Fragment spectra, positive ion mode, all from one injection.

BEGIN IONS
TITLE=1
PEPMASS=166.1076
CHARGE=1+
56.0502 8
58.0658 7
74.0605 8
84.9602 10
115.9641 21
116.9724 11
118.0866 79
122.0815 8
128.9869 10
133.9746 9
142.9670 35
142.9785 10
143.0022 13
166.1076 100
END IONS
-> Ion formula C6H16NO4+; adduct and structure open. It comes off at 8.1 min.

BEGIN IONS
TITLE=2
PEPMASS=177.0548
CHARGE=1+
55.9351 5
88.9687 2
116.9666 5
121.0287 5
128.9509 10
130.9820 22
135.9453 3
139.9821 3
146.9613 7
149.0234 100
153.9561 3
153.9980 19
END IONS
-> Tentatively Monoethyl phthalate, CCOC(=O)c1ccccc1C(=O)O (C10H10O4, [M+H-H2O]+). Estimated probability 0.61. It comes off at 8.2 min.
Peaks:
  121.0287 C7H5O2+ (C3H4O lost)
  149.0234 C8H5O3+ (C2H4 lost)
Structure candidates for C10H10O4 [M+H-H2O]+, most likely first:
  Monoethyl phthalate, CCOC(=O)c1ccccc1C(=O)O (0.61)
  none of these (0.39)

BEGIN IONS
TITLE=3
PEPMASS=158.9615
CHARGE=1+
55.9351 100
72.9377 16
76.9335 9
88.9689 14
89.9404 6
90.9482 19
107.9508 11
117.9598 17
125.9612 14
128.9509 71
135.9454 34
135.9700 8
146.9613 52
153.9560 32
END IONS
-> Likely inorganic or metal-containing ion. Estimated probability 0.80. It comes off at 8.2 min.

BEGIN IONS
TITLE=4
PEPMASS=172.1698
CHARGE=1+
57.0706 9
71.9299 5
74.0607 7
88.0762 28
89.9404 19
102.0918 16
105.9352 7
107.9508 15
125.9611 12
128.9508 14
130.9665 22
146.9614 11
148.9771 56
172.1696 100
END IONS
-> Tentative composition C10H22NO+. It comes off at 8.3 min.

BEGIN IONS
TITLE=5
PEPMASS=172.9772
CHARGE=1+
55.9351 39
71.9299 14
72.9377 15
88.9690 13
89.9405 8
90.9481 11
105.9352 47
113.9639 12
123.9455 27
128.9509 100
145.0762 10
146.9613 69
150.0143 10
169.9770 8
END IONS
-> Likely inorganic or metal-containing ion. Estimated probability 0.80. It comes off at 8.3 min.

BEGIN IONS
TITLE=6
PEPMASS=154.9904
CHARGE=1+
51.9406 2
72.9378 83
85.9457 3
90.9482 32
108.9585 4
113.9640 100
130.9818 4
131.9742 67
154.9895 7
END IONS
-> Likely inorganic or metal-containing ion. Estimated probability 0.80. It comes off at 8.4 min.

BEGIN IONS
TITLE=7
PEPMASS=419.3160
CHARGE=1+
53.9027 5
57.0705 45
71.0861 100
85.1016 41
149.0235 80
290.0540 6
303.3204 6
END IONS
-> Likely formula C26H42O4 ([M+H]+, ion C26H43O4+). Likely class: Benzene and substituted derivatives. Estimated probability 0.97. It comes off at 8.4 min.
Peaks:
  57.0705 C4H9+
  71.0861 C5H11+
  85.1016 C6H13+
  149.0235 C8H5O3+
Structure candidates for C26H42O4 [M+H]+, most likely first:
  Diisononyl phthalate, CC(C)CCCCCCOC(=O)c1ccccc1C(=O)OCCCCCCC(C)C (0.30)
  Bis(3,5,5-trimethylhexyl) phthalate, CC(CCOC(=O)c1ccccc1C(=O)OCCC(C)CC(C)(C)C)CC(C)(C)C (0.05)
  bis(2,4-dimethylheptyl) benzene-1,2-dicarboxylate, CCCC(C)CC(C)COC(=O)c1ccccc1C(=O)OCC(C)CC(C)CCC (0.03)
  none of these (0.62)

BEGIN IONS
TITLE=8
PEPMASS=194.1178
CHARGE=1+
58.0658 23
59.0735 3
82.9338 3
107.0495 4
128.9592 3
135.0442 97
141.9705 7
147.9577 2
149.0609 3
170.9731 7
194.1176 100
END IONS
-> Tentatively (4-carboxyphenyl)methyl-trimethylazanium, C[N+](C)(C)Cc1ccc(C(=O)O)cc1 (C11H16NO2, [M]+). Estimated probability 0.57. It comes off at 8.6 min.
Peaks:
  58.0658 C3H8N+
  135.0442 C8H7O2+ (C3H9N lost)
  194.1176 precursor
Structure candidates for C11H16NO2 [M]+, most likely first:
  (4-carboxyphenyl)methyl-trimethylazanium, C[N+](C)(C)Cc1ccc(C(=O)O)cc1 (0.57)
  (3-carboxyphenyl)methyl-trimethylazanium, C[N+](C)(C)Cc1cccc(C(=O)O)c1 (0.06)
  none of these (0.37)

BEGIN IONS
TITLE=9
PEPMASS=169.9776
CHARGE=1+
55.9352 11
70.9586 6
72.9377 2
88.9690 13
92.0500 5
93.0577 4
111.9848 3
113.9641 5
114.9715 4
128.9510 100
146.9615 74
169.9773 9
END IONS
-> Likely inorganic or metal-containing ion. Estimated probability 0.80. It comes off at 8.6 min.

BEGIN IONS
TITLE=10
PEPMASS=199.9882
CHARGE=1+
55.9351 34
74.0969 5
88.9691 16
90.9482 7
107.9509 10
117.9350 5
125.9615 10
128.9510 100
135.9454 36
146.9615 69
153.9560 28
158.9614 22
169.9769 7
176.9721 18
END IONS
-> Likely inorganic or metal-containing ion. Estimated probability 0.80. It comes off at 8.7 min.

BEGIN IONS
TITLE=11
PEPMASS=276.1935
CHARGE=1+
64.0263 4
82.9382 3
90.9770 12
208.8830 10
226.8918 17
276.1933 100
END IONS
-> Ion formula C15H27NNaO2+; adduct and structure open. This ion alone may not settle the call. It comes off at 8.7 min.

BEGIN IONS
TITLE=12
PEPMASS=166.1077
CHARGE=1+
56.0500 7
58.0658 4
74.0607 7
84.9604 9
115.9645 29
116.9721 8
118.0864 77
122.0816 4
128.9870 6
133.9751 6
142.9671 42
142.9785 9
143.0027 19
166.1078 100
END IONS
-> Ion formula C6H16NO4+; adduct and structure open. It comes off at 8.7 min.

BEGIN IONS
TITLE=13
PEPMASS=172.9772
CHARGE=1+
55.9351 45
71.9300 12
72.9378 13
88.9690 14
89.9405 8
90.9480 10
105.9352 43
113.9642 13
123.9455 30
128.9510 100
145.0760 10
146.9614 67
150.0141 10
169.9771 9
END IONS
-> Likely inorganic or metal-containing ion. Estimated probability 0.80. It comes off at 8.8 min.

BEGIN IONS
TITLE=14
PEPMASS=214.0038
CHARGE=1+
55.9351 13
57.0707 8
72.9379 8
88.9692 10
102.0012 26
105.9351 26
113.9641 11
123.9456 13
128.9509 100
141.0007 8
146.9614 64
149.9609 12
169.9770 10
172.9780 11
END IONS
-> Likely inorganic or metal-containing ion. Estimated probability 0.80. It comes off at 8.8 min.

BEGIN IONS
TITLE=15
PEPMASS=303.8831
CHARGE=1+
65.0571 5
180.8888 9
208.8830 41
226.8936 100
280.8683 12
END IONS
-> Likely inorganic or metal-containing ion. Estimated probability 0.80. It comes off at 8.8 min.

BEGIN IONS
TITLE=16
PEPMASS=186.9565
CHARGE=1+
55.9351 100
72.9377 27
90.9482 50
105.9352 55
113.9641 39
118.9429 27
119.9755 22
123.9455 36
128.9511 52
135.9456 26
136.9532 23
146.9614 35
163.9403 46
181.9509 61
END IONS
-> Likely inorganic or metal-containing ion. Estimated probability 0.80. It comes off at 8.9 min.

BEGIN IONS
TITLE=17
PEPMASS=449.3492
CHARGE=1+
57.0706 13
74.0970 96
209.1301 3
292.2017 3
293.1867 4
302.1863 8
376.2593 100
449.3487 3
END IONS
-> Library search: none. Tentative formulas, best first: C25H45N4O3+ (score 0.66, explains 68%). The first would be C25H44N4O3 as [M+H]+. Assuming C25H45N4O3+: assigned ions: 376.2593 C21H34N3O3+, 293.1867 C16H25N2O3+, 74.0970 C4H12N+, 57.0706 C4H9+. It comes off at 9.0 min.

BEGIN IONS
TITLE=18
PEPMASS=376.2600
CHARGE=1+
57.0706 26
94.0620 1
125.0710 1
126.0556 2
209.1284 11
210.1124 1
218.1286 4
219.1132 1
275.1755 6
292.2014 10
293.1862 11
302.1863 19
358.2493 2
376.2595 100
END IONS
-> [M+H]+ of C21H33N3O3, probably CC(C)(C)C(=O)Nc1cc(NC(=O)C(C)(C)C)cc(NC(=O)C(C)(C)C)c1. Likely class: Benzene and substituted derivatives. Estimated probability 0.75. It comes off at 9.0 min.
Peaks:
  57.0706 C4H9+ (*C(C)(C)C)
  125.0710 C6H9N2O+
  126.0556 C6H8NO2+
  209.1284 C11H17N2O2+
  210.1124 C11H16NO3+
  218.1286 C12H16N3O+
  219.1132 C12H15N2O2+
  275.1755 C16H23N2O2+ (*c1cc(NC(=O)C(C)(C)C)cc(NC(=O)C(C)(C)C)c1)
  293.1862 C16H25N2O3+ (C5H9N lost)
  302.1863 C17H24N3O2+ (C4H10O lost)
  358.2493 C21H32N3O2+ (H2O lost)
  376.2595 precursor
Structure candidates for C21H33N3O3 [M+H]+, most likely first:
  CC(C)(C)C(=O)Nc1cc(NC(=O)C(C)(C)C)cc(NC(=O)C(C)(C)C)c1 (0.75)
  none of these (0.25)

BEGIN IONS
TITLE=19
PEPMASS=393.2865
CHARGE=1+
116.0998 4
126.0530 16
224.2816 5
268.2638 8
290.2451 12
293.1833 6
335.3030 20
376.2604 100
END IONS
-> Tentative composition C21H37N4O3+. Estimated probability 0.56. It comes off at 9.0 min.
Peaks:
  126.0530 C4H6N4O+•
  268.2638 C17H34NO+
  290.2451 C14H32N3O3+
  376.2604 C21H34N3O3+ (NH3 lost)
Structure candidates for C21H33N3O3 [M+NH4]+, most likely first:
  CC(C)(C)C(=O)Nc1cc(NC(=O)C(C)(C)C)cc(NC(=O)C(C)(C)C)c1 (0.19)
  1-N,3-N,5-N-tributylbenzene-1,3,5-tricarboxamide, CCCCNC(=O)c1cc(C(=O)NCCCC)cc(C(=O)NCCCC)c1 (0.04)
  none of these (0.77)

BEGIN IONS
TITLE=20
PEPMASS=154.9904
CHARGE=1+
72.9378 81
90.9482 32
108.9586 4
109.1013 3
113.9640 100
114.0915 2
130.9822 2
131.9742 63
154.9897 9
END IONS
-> Likely inorganic or metal-containing ion. Estimated probability 0.80. It comes off at 9.1 min.

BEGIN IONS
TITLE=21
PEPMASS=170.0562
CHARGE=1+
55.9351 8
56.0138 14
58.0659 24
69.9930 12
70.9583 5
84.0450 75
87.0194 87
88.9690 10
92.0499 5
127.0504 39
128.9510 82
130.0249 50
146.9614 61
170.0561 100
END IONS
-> Tentative composition C6H8N3O3+. Estimated probability 0.53. It comes off at 9.2 min.
Peaks:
  56.0138 C2H2NO+
  58.0659 C3H8N+
  69.9930 C2NO2+
  84.0450 C4H6NO+ (C2H2N2O2 lost)
  87.0194 C2H3N2O2+ (C4H5NO lost)
  127.0504 C5H7N2O2+ (HNCO lost)
  130.0249 C3H4N3O3+ (C3H4 lost)
  170.0561 precursor

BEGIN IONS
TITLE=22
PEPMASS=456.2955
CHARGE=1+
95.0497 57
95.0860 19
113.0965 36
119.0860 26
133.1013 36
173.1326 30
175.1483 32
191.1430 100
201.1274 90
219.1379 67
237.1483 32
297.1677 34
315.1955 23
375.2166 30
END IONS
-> Tentatively C=CC1(C)CC(=O)C2(O)C(C)(O1)C(OC(=O)CCC)C(O)C1C(C)(C)CCC(O)C12C or a related isomer (C24H38O7, [M+NH4]+). Likely class: Prenol lipids. Estimated probability 0.52. It comes off at 9.2 min.
Peaks:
  95.0497 C6H7O+
  95.0860 C7H11+
  113.0965 C7H13O+
  119.0860 C9H11+
  133.1013 C10H13+
  173.1326 C13H17+
  175.1483 C13H19+
  191.1430 C13H19O+
  201.1274 C14H17O+
  219.1379 C14H19O2+
  237.1483 C14H21O3+
  375.2166 C22H31O5+ (C2H11NO2 lost)

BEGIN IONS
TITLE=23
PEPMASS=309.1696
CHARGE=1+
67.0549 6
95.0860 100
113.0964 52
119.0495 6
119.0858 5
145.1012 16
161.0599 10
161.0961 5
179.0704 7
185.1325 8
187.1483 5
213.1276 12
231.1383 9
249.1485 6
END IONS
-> Likely formula C17H24O5 ([M+H]+, ion C17H25O5+). Estimated probability 0.78. It comes off at 9.2 min.
Peaks:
  67.0549 C5H7+
  95.0860 C7H11+
  113.0964 C7H13O+
  119.0495 C8H7O+
  119.0858 C9H11+
  145.1012 C11H13+
  161.0599 C10H9O2+
  161.0961 C11H13O+
  179.0704 C10H11O3+
  185.1325 C14H17+
  187.1483 C14H19+
  213.1276 C15H17O+ (C2H8O4 lost)
  231.1383 C15H19O2+ (C2H6O3 lost)
  249.1485 C15H21O3+ (C2H4O2 lost)

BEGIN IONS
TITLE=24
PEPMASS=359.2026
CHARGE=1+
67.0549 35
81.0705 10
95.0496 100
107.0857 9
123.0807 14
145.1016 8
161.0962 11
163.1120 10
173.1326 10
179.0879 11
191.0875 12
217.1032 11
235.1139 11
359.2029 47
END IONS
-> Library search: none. No confident formula. Fragments with one fitting formula: 173.1326 C13H17+, 163.1120 C11H15O+, 145.1016 C11H13+, 123.0807 C8H11O+, 107.0857 C8H11+, 95.0496 C6H7O+, 81.0705 C6H9+, 67.0549 C5H7+. It comes off at 9.3 min.

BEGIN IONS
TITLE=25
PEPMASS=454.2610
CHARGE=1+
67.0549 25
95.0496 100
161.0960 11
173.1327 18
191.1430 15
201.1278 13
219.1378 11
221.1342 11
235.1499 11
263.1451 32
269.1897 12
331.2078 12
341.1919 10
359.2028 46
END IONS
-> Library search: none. No confident formula. Fragments with one fitting formula: 173.1327 C13H17+, 95.0496 C6H7O+, 67.0549 C5H7+. It comes off at 9.3 min.

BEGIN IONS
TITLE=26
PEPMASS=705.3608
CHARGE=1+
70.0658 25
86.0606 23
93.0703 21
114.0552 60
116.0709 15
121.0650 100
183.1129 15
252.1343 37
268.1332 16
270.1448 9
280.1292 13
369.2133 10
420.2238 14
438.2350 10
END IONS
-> Tentatively Antibiotic A-54556B, CC=CC=CC=CC(=O)NC(Cc1ccccc1)C(=O)NC1COC(=O)C2CCCN2C(=O)C(C)NC(=O)C(C)N(C)C(=O)C2CCCN2C1=O or a related isomer (C37H48N6O8, [M+H]+). Likely class: Peptidomimetics. Estimated probability 0.70. It comes off at 9.3 min.
Peaks:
  70.0658 C4H8N+
  86.0606 C4H8NO+
  93.0703 C7H9+
  114.0552 C5H8NO2+
  116.0709 C5H10NO2+
  121.0650 C8H9O+
  183.1129 C9H15N2O2+
  252.1343 C12H18N3O3+
  268.1332 C17H18NO2+
  270.1448 C12H20N3O4+
  280.1292 C13H18N3O4+
  369.2133 C17H29N4O5+
  420.2238 C20H30N5O5+
  438.2350 C20H32N5O6+
Structure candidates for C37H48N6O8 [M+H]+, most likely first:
  Antibiotic A-54556B, CC=CC=CC=CC(=O)NC(Cc1ccccc1)C(=O)NC1COC(=O)C2CCCN2C(=O)C(C)NC(=O)C(C)N(C)C(=O)C2CCCN2C1=O (0.70)
  none of these (0.30)

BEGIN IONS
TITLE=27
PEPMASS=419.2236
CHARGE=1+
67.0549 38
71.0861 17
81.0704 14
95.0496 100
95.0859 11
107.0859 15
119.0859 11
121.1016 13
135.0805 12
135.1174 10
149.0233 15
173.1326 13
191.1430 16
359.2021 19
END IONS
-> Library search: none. No confident formula. Mass differences fit C2H4O2 to 359.2021. Fragments with one fitting formula: 173.1326 C13H17+, 135.1174 C10H15+, 135.0805 C9H11O+, 121.1016 C9H13+, 119.0859 C9H11+, 107.0859 C8H11+, 95.0859 C7H11+, 95.0496 C6H7O+, 81.0704 C6H9+, 71.0861 C5H11+, 67.0549 C5H7+. It comes off at 9.3 min.

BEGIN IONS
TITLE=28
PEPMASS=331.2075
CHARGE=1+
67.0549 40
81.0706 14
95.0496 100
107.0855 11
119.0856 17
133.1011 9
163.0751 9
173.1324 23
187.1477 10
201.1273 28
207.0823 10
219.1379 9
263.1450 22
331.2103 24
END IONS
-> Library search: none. No confident formula. Mass differences fit C5H8 to 263.1450. Fragments with one fitting formula: 173.1324 C13H17+, 133.1011 C10H13+, 119.0856 C9H11+, 107.0855 C8H11+, 95.0496 C6H7O+. It comes off at 9.3 min.

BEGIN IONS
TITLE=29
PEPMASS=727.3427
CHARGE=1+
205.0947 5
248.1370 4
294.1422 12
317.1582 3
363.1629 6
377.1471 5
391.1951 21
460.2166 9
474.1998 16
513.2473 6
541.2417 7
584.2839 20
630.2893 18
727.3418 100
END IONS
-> Tentatively Antibiotic A-54556B, CC=CC=CC=CC(=O)NC(Cc1ccccc1)C(=O)NC1COC(=O)C2CCCN2C(=O)C(C)NC(=O)C(C)N(C)C(=O)C2CCCN2C1=O or a related isomer (C37H48N6O8, [M+Na]+). Likely class: Peptidomimetics. Estimated probability 0.62. It comes off at 9.3 min.
Peaks:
  205.0947 C9H14N2NaO2+
  248.1370 C11H19N3NaO2+
  363.1629 C12H23N6O7+
  460.2166 C20H31N5NaO6+
  584.2839 C31H39N5NaO5+
  630.2893 C32H41N5NaO7+ (C5H7NO lost)
  727.3418 precursor
Structure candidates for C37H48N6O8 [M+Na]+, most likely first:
  Antibiotic A-54556B, CC=CC=CC=CC(=O)NC(Cc1ccccc1)C(=O)NC1COC(=O)C2CCCN2C(=O)C(C)NC(=O)C(C)N(C)C(=O)C2CCCN2C1=O (0.62)
  none of these (0.38)

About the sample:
Acquired on: Q Exactive HF
Preparation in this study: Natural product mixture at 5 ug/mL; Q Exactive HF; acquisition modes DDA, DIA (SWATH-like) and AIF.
Material: mixture of natural product standards
Dose: 5 ug/mL
Run type: standard
Method: data-dependent acquisition (DDA), Q Exactive HF
Dataset: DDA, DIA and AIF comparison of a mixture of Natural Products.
Tags: DDA MS/MS, DIA, AIF, Natural Products
MassIVE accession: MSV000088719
